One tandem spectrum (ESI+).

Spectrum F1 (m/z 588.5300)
57.0340 : 70 [C3H5O+]
59.0497 : 591 [C3H7O+]
87.0444 : 87 [C4H7O2+]
93.0700 : 83 [C7H9+]
95.0858 : 106 [C7H11+]
117.0912 : 141 [C6H13O2+]
261.1470 : 318
331.2609 : 1000 [C20H36NaO2+]
332.2663 : 301
340.8754 : 74
Call: Tentatively the lipid Cer 36:1;O2 (C36H71NO3, [M+Na]+). Another ion of the same compound would help confirm this. Confidence 0.50. Eluted at 424 s.

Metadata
Source: Homo sapiens
Instrument: Q Exactive
Clinical group: healthy
Extract: ethanol-water (9:1)
Method: C18 positive ESI, Q Exactive
Material: anal region
Dataset: Amerindians UrbanizationGradient
Repository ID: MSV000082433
